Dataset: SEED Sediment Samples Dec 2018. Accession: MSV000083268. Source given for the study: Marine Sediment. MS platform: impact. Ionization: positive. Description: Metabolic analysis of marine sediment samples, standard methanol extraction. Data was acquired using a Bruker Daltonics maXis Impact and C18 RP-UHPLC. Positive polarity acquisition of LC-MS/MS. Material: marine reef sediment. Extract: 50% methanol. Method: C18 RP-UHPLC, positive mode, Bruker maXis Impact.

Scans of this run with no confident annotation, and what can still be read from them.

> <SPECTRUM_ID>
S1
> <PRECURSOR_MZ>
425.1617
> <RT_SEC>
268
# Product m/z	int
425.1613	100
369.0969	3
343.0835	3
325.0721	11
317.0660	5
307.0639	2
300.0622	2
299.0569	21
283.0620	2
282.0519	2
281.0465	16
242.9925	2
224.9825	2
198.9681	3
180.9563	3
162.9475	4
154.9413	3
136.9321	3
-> Reads as metal adduct ion.

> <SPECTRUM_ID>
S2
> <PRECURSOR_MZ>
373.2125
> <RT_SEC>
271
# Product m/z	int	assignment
373.2117	5	C21H29N2O4+ (precursor)
355.1990	7
302.1772	6
284.1613	3
178.0510	5
166.0485	20
154.1575	5
150.0271	8
149.0235	100	C8H5O3+
137.1323	21	C10H17+
95.0856	9	C7H11+
81.0698	3
-> C21H29N2O4+; most likely C21H28N2O4 as [M+H]+. No structure assigned. Class: Benzene and substituted derivatives. A better scan would help confirm this.

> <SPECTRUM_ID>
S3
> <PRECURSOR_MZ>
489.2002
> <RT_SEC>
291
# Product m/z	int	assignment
489.1988	100	C26H30N2NaO6+ (precursor)
265.0804	3	C10H14N2NaO5+
171.0044	3
150.0284	2
149.0241	3	C8H5O3+
143.1060	1	C8H15O2+
138.1373	1
-> Ion formula probably C26H30N2NaO6+. A better scan would help confirm this.

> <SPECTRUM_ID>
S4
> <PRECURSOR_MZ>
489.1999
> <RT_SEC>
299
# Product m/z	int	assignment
489.1997	100	C26H30N2NaO6+ (precursor)
265.0803	11	C10H14N2NaO5+
220.9395	3
-> Ion formula probably C26H30N2NaO6+. A better scan would help confirm this.

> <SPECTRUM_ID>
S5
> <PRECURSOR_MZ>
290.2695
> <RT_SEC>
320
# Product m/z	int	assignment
290.2677	50	C16H36NO3+ (precursor)
288.2852	2
273.2613	3
272.2566	3
244.2534	3
243.2506	18
242.2479	100	C15H32NO+ (CH4O2 lost)
122.0806	6	C4H12NO3+ (C12H24 lost)
118.0863	13	C5H12NO2+ (C11H24O lost)
104.0703	4
88.0758	23	C4H10NO+
86.0592	3
-> C16H36NO3+; most likely C16H35NO3 as [M+H]+. No structure assigned. Class: Organonitrogen compounds.
Ranked candidates for C16H35NO3 [M+H]+: N,N-bis(2-hydroxyethyl)dodecan-1-amine oxide, CCCCCCCCCCCC[N+]([O-])(CCO)CCO (46%); not listed (54%)

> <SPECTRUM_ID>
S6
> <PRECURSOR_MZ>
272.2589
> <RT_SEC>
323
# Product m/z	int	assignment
272.2585	15	C16H34NO2+ (precursor)
256.2635	5
255.2543	10
254.2480	100	C16H32NO+ (H2O lost)
160.0094	3
118.0862	2
100.0771	12
86.0595	7	C4H8NO+ (C12H26O lost)
81.0716	2
70.0647	3
-> C16H34NO2+; most likely C16H33NO2 as [M+H]+. No structure assigned.
Ranked candidates for C16H33NO2 [M+H]+: CCCCCCCCCCCCN1CCOC(O)C1 (in silico) (11%); not listed (89%)

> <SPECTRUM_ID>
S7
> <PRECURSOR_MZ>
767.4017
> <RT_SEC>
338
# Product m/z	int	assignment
767.4014	100	C44H55N4O8+ (precursor)
604.3713	8
603.3620	33
602.3595	61	C36H48N3O5+ (C8H7NO3 lost)
584.3467	14	C36H46N3O4+ (C8H9NO4 lost)
478.2381	6	C32H32NO3+
466.2338	27	C26H32N3O5+
450.2160	6
449.2155	29
448.2231	50	C26H30N3O4+
302.1731	20
301.1916	9	C18H25N2O2+
284.1664	16
283.1791	7
154.1579	18
149.0227	8	C8H5O3+
148.0379	6	C6H4N4O+•
137.1318	24	C10H17+
-> C44H55N4O8+; most likely C44H54N4O8 as [M+H]+. No structure assigned.

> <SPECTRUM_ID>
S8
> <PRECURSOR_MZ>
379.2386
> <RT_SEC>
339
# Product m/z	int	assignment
379.2382	9	C24H31N2O2+ (precursor)
258.1835	15
154.1591	15	C10H20N+
137.1323	22	C10H17+
134.0601	6	C8H8NO+
122.0599	24	C7H8NO+
106.0367	8
105.0336	100	C7H5O+
95.0855	6	C7H11+
81.0699	3
-> [M+H]+ of C24H30N2O2; best candidate, uncertain: N-[(5-benzamido-1,3,3-trimethylcyclohexyl)methyl]benzamide, CC1(C)CC(NC(=O)c2ccccc2)CC(C)(CNC(=O)c2ccccc2)C1. Class: Benzene and substituted derivatives.
Ranked candidates for C24H30N2O2 [M+H]+: N-[(5-benzamido-1,3,3-trimethylcyclohexyl)methyl]benzamide, CC1(C)CC(NC(=O)c2ccccc2)CC(C)(CNC(=O)c2ccccc2)C1 (65%); N-[4-(2-benzamidopropan-2-yl)-1-methylcyclohexyl]benzamide, CC1(NC(=O)c2ccccc2)CCC(C(C)(C)NC(=O)c2ccccc2)CC1 (4%); not listed (31%)

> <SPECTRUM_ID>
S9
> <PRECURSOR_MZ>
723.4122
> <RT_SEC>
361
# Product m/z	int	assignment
723.4108	100	C43H55N4O6+ (precursor)
603.3522	9	C35H47N4O5+ (C8H8O lost)
602.3607	22
466.2335	24	C26H32N3O5+
450.2130	8
449.2097	15
448.2217	23	C26H30N3O4+
422.2414	9	C22H34N2O6+•
405.2173	15	C25H29N2O3+
302.1763	14	C18H24NO3+
301.1930	8
300.2079	8	C18H26N3O+
284.1663	14
258.1854	23	C17H24NO+
166.0485	7	C6H6N4O2+•
154.1588	27	C10H20N+
137.1320	35	C10H17+
105.0339	9	C7H5O+
-> C43H55N4O6+; most likely C43H54N4O6 as [M+H]+. No structure assigned.

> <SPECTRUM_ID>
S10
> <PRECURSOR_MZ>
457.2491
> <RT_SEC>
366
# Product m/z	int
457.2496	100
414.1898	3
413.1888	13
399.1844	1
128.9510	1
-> C29H33N2O3+; most likely C29H32N2O3 as [M+H]+. No structure assigned.

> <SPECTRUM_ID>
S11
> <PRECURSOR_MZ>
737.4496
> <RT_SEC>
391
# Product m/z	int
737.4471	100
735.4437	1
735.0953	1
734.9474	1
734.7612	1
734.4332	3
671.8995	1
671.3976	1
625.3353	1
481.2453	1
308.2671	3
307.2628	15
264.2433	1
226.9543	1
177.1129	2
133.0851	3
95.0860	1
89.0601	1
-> Low-mass fragments fit 95.0860 C7H11+, 89.0601 C4H9O2+.

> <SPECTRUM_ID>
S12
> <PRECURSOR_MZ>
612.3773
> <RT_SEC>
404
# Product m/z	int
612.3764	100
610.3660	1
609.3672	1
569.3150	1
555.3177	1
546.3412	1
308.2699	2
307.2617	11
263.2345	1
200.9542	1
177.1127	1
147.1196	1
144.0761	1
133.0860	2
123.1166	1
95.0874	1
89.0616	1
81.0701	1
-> Low-mass fragments fit 133.0860 C6H13O3+, 123.1166 C9H15+, 81.0701 C6H9+.

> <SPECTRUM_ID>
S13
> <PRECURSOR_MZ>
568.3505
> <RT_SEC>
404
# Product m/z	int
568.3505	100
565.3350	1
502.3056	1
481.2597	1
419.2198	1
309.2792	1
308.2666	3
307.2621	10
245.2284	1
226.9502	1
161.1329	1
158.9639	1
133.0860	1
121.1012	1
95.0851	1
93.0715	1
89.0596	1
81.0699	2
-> Low-mass fragments fit 161.1329 C12H17+, 133.0860 C6H13O3+, 121.1012 C9H13+, 95.0851 C7H11+, 89.0596 C4H9O2+, 81.0699 C6H9+.

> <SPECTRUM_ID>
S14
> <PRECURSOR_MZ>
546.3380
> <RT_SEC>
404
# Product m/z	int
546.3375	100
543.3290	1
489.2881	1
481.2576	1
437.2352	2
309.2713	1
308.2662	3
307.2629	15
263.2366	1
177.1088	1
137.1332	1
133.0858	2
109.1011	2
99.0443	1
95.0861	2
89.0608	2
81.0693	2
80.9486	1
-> Low-mass fragments fit 133.0858 C6H13O3+, 109.1011 C8H13+, 95.0861 C7H11+, 81.0693 C6H9+.

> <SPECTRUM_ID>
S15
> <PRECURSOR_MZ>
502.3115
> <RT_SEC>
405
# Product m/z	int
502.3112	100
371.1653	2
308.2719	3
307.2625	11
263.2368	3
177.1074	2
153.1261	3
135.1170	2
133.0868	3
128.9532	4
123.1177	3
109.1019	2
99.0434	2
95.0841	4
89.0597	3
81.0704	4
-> Low-mass fragments fit 135.1170 C10H15+, 89.0597 C4H9O2+, 81.0704 C6H9+.

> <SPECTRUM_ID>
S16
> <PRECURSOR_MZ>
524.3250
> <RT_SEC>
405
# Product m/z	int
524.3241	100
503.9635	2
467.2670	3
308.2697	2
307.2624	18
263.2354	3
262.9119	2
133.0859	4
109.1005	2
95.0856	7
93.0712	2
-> Low-mass fragments fit 133.0859 C6H13O3+, 95.0856 C7H11+.

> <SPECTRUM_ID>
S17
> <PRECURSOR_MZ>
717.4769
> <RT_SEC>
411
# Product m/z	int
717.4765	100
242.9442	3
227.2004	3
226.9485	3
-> Ion formula probably C44H66N2O4P+. A better scan would help confirm this.

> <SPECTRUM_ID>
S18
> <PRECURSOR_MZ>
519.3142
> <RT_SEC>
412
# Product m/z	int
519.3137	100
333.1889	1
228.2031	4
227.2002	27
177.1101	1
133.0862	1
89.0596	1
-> Formula candidates: C24H48NaO10+ 0.45; C30H47O5S+ 0.20.

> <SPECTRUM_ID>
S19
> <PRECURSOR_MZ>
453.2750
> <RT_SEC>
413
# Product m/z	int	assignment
453.2745	100	C27H37N2O4+ (precursor)
333.1878	1
228.2034	8
227.2006	47	C14H27O2+
177.1134	1
133.0857	2
89.0603	2
-> [M+H]+ of C27H36N2O4; best candidate, uncertain: Repaglinide, CCOc1cc(CC(=O)NC(CC(C)C)c2ccccc2N2CCCCC2)ccc1C(=O)O. A better scan would help confirm this.
Ranked candidates for C27H36N2O4 [M+H]+: Repaglinide, CCOc1cc(CC(=O)NC(CC(C)C)c2ccccc2N2CCCCC2)ccc1C(=O)O (56%); not listed (44%)

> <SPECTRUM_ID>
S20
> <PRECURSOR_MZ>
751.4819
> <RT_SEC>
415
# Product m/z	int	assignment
751.4819	100	C36H72NaO14+ (precursor)
228.2038	1
227.2007	1	C14H27O2+
-> Tentatively CCCCCCCCCCCC(=O)OCCOCCOCCOCCOCCOCCOCCOCCOCCOCCOCCOCCO or a related isomer (C36H72O14, [M+Na]+).
Ranked candidates for C36H72O14 [M+Na]+: CCCCCCCCCCCC(=O)OCCOCCOCCOCCOCCOCCOCCOCCOCCOCCOCCOCCO (58%); not listed (42%)

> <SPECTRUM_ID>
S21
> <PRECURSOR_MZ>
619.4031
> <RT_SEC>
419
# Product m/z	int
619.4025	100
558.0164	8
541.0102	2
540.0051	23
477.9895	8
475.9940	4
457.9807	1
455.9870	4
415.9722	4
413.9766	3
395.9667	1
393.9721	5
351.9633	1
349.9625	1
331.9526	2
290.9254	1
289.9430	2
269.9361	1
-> Ion formula probably C30H60NaO11+.

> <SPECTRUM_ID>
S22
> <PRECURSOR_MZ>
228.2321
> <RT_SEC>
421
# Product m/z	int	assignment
228.2323	100	C14H30NO+ (precursor)
210.2192	1
172.1684	1
158.1517	2
144.1392	2	C8H18NO+ (C6H12 lost)
130.1230	5	C7H16NO+ (C7H14 lost)
116.1062	3	C6H14NO+ (C8H16 lost)
107.0608	1
102.0912	12	C5H12NO+ (C9H18 lost)
100.0769	2
89.0771	1
88.0764	13	C4H10NO+ (C10H20 lost)
83.0870	1
74.0601	1	C3H8NO+ (C11H22 lost)
-> [M+H]+ of C14H29NO; probably Tetradecanamide, CCCCCCCCCCCCCC(N)=O or a near isomer. Class: Fatty Acyls. A better scan would help confirm this.
Ranked candidates for C14H29NO [M+H]+: Tetradecanamide, CCCCCCCCCCCCCC(N)=O (76%); not listed (24%)

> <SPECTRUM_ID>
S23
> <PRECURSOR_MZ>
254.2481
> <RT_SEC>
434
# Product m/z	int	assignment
219.2106	34	C16H27+ (H2O + NH3 lost)
212.2384	43
149.1320	34
135.1166	73	C10H15+ (C6H17NO lost)
121.1009	45	C9H13+ (C7H19NO lost)
114.0920	42	C6H12NO+ (C10H20 lost)
111.0806	34	C7H11O+ (C9H21N lost)
107.0852	48	C8H11+ (C8H21NO lost)
100.0759	41	C5H10NO+ (C11H22 lost)
97.1016	86	C7H13+ (C9H19NO lost)
97.0646	47	C6H9O+ (C10H23N lost)
95.0861	49	C7H11+ (C9H21NO lost)
93.0699	63	C7H9+ (C9H23NO lost)
86.0602	36	C4H8NO+ (C12H24 lost)
83.0862	100	C6H11+ (C10H21NO lost)
81.0703	32	C6H9+ (C10H23NO lost)
79.0539	29	C6H7+ (C10H25NO lost)
69.0703	55	C5H9+ (C11H23NO lost)
-> C16H32NO+; most likely C16H31NO as [M+H]+. No structure assigned. Class: Fatty Acyls.

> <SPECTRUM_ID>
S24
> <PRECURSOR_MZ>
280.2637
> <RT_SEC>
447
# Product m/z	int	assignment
245.2259	19	C18H29+ (H2O + NH3 lost)
161.1323	20
147.1164	31	C11H15+ (C7H19NO lost)
135.1171	18	C10H15+ (C8H19NO lost)
133.1013	39	C10H13+ (C8H21NO lost)
123.1163	23	C9H15+ (C9H19NO lost)
121.1013	21	C9H13+ (C9H21NO lost)
119.0853	30	C9H11+ (C9H23NO lost)
109.1009	54	C8H13+ (C10H21NO lost)
107.0856	27	C8H11+ (C10H23NO lost)
105.0705	27	C8H9+ (C10H25NO lost)
97.1015	21	C7H13+ (C11H21NO lost)
95.0860	100	C7H11+ (C11H23NO lost)
93.0703	25	C7H9+ (C11H25NO lost)
91.0545	21	C7H7+ (C11H27NO lost)
83.0857	33	C6H11+ (C12H23NO lost)
81.0703	58	C6H9+ (C12H25NO lost)
69.0701	18	C5H9+
-> A weak lead: FA 18:2 amide, C18H33NO, [M+H]+.

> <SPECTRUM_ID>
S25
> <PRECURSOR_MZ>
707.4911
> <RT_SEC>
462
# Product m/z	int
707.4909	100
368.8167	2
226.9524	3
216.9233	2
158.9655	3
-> Ion formula probably C35H72NaO12+. This ion alone may not settle the call.
